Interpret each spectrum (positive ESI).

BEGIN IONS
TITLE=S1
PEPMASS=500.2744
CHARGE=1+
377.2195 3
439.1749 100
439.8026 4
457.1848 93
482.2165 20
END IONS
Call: The ion is C23H44NNaO7P+. A better scan would help confirm this. Some main peaks are unassigned, so the spectrum may be mixed. Retention time: 7.0 min.

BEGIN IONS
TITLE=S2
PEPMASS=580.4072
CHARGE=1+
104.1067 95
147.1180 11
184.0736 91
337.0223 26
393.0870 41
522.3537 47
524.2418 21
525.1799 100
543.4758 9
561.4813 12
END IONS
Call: Tentative composition C28H59N3O7P+. A better scan would help confirm this. (p = 0.72). Retention time: 7.7 min.
Peak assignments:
- 104.1067 C5H14NO+
- 184.0736 C5H15NO4P+
- 522.3537 C26H53NO7P+

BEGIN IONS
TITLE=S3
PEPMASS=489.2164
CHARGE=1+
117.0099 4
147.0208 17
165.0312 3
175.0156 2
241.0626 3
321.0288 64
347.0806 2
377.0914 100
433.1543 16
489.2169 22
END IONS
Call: Neutral losses: C4H8 to 433.1543. Formula candidates: C23H39O7P2+ (score 0.14, explains 100%). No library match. Retention time: 7.4 min.

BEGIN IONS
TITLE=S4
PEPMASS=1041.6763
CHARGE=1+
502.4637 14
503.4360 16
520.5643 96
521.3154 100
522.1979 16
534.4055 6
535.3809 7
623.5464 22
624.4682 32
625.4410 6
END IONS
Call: Tentative composition C52H101N2O14P2+. The selected precursor is its M+2 isotope peak. Retention time: 6.8 min.

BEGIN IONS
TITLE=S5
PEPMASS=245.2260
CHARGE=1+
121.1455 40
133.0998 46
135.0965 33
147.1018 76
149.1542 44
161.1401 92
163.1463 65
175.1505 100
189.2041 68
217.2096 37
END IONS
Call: Tentative composition C18H29+. May be an in-source fragment. Some main peaks are unassigned, so the spectrum may be mixed. Retention time: 8.6 min.

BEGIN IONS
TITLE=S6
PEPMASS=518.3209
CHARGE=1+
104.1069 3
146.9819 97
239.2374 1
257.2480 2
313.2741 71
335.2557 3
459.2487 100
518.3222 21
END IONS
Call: A weak lead: LPC 16:0, C24H50NO7P, [M+Na]+. (p = 0.64). Retention time: 7.2 min.
Peak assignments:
- 146.9819 C2H5NaO4P+
- 313.2741 C19H37O3+
- 459.2487 C21H41NaO7P+
- 518.3222 precursor

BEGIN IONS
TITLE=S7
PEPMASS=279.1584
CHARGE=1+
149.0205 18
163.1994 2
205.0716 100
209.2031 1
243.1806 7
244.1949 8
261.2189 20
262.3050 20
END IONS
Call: The ion is C16H23O4+. A better scan would help confirm this. Some main peaks are unassigned, so the spectrum may be mixed. Retention time: 7.6 min.

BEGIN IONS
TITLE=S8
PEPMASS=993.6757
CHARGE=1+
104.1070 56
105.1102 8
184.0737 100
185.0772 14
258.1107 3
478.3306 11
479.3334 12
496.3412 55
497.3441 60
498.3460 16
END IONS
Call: Tentative composition C48H101N2O14P2+. The selected precursor is its M+2 isotope peak. (p = 0.85). Retention time: 7.4 min.

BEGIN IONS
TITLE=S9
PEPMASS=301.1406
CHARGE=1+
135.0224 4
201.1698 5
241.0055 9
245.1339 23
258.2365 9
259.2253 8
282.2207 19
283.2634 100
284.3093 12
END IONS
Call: Tentative composition C16H22NaO4+. Retention time: 8.8 min.

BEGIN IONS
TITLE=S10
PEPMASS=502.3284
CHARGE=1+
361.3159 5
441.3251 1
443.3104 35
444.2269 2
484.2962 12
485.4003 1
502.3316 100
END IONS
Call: Tentative composition C26H49NO6P+. A better scan would help confirm this. Retention time: 6.8 min.

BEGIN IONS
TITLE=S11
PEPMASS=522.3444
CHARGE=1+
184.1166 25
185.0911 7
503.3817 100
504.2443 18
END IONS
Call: Tentative composition C26H51NO7P+. The selected precursor is its M+2 isotope peak. Retention time: 6.7 min.

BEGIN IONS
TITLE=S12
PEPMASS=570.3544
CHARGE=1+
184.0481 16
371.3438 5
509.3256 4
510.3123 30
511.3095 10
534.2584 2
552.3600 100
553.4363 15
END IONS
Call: The ion is C30H53NO7P+. A better scan would help confirm this. Some main peaks are unassigned, so the spectrum may be mixed. Retention time: 7.3 min.

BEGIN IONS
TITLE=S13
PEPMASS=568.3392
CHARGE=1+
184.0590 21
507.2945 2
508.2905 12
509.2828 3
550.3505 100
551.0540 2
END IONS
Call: The ion is C30H51NO7P+. A better scan would help confirm this. Some main peaks are unassigned, so the spectrum may be mixed. Retention time: 6.4 min.

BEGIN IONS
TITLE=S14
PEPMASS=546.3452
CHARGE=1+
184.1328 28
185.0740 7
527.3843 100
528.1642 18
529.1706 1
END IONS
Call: The ion is C28H51NO7P+. The selected precursor is its M+2 isotope peak. Retention time: 6.6 min.

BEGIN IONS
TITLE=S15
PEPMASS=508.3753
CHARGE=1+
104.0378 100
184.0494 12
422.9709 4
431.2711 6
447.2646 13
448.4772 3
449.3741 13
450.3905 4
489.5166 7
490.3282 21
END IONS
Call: Tentative composition C26H55NO6P+. (p = 0.54). Retention time: 8.4 min.
Peak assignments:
- 449.3741 C25H54O4P+

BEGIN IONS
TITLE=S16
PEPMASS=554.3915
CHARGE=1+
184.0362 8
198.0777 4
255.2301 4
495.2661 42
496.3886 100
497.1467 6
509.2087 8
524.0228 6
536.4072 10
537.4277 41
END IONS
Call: Tentative composition C26H57N3O7P+. A better scan would help confirm this. Retention time: 7.6 min.

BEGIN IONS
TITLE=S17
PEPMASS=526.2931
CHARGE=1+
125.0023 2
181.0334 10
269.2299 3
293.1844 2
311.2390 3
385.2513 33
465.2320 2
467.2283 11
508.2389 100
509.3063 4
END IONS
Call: Tentative composition C27H45NO7P+. A better scan would help confirm this. Retention time: 6.7 min.

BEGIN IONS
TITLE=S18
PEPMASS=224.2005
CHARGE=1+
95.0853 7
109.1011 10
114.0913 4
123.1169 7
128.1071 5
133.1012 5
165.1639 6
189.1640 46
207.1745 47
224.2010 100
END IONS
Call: A weak lead: FA 14:2 amide, C14H25NO, [M+H]+. (p = 0.72). Retention time: 8.3 min.
Peak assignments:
- 95.0853 C7H11+
- 109.1011 C8H13+
- 114.0913 C6H12NO+
- 123.1169 C9H15+
- 128.1071 C7H14NO+
- 165.1639 C12H21+
- 189.1640 C14H21+
- 207.1745 C14H23O+
- 224.2010 precursor

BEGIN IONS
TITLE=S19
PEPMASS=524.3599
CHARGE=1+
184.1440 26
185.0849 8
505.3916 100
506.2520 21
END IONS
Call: Tentative composition C26H53NO7P+. The selected precursor is its M+2 isotope peak. Retention time: 7.6 min.

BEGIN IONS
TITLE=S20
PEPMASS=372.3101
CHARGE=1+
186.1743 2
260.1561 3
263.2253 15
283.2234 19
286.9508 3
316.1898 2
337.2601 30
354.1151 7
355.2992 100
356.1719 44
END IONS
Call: Tentative composition C21H42NO4+. Some main peaks are unassigned, so the spectrum may be mixed. Retention time: 8.5 min.

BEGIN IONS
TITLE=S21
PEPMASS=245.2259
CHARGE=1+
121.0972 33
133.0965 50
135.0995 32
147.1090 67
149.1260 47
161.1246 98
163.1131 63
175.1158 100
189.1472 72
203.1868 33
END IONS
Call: Tentative composition C18H29+. Another ion of the same compound would help confirm this. Some main peaks are unassigned, so the spectrum may be mixed. Retention time: 8.1 min.

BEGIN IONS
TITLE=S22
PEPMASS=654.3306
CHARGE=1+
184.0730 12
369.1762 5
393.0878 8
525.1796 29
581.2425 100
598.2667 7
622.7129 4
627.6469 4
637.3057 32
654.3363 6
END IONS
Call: Tentative composition C33H54NO8P2+. (p = 0.58). Retention time: 7.7 min.
Possible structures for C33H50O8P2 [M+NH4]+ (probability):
- CC(C)(C)c1ccc(OP2(=O)OCC3(CO2)COP(=O)(Oc2ccc(C(C)(C)C)cc2C(C)(C)C)OC3)c(C(C)(C)C)c1: 0.33
- none of these: 0.67
Peak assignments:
- 184.0730 C5H15NO4P+
- 393.0878 C15H23O8P2+
- 525.1796 C25H35O8P2+
- 581.2425 C29H43O8P2+
- 598.2667 C29H46NO8P2+
- 637.3057 C33H51O8P2+
- 654.3363 precursor

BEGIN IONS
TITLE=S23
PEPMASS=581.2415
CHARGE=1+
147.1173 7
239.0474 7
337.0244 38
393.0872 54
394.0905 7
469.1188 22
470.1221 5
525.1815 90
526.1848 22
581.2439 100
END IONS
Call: Neutral losses: C4H8 to 525.1815. By mass alone: 147.1173 C11H15+. No confident formula. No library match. Retention time: 7.8 min.

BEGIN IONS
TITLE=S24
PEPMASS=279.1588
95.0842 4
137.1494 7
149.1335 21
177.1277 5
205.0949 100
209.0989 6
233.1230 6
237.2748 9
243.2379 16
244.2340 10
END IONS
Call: The ion is C16H23O4+. A better scan would help confirm this. Some main peaks are unassigned, so the spectrum may be mixed. Retention time: 8.4 min.

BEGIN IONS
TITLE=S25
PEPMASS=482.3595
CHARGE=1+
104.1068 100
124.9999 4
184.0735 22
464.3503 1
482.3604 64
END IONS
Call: Probably LPC O-16:0, C24H52NO6P, as [M+H]+. (p = 0.84). Retention time: 8.2 min.
Peak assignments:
- 104.1068 C5H14NO+
- 124.9999 C2H6O4P+
- 184.0735 C5H15NO4P+
- 482.3604 precursor

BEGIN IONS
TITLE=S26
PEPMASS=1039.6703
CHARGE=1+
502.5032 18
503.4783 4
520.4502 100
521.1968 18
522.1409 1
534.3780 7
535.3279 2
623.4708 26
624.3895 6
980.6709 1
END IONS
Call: Tentative composition C52H101N2O14P2+. A better scan would help confirm this. Some main peaks are unassigned, so the spectrum may be mixed. Retention time: 6.7 min.

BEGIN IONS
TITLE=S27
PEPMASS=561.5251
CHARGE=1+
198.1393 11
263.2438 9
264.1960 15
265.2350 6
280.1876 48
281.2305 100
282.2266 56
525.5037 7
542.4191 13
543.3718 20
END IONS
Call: Tentative composition C36H67N2O2+. The selected precursor is its M+2 isotope peak. Retention time: 8.2 min.

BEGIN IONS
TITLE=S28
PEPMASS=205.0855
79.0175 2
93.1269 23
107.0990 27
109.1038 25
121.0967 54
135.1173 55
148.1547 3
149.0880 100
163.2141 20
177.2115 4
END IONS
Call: The ion is C12H13O3+. A better scan would help confirm this. Some main peaks are unassigned, so the spectrum may be mixed. Retention time: 8.2 min.

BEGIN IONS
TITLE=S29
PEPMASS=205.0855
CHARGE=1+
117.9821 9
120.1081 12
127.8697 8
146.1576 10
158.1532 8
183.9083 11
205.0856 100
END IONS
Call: Tentative composition C12H13O3+. A better scan would help confirm this. Retention time: 7.7 min.

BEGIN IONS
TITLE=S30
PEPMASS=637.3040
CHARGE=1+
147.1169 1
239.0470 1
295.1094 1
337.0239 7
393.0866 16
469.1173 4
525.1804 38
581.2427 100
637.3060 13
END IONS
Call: Neutral losses: C4H8 to 581.2427. Formula candidates: C27H50NaO15+ (score 0.40, explains 100%). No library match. Retention time: 7.9 min.

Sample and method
Source: Homo sapiens
Extract: modified Folch chloroform/methanol
Method: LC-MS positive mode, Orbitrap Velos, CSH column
Material: plasma
Data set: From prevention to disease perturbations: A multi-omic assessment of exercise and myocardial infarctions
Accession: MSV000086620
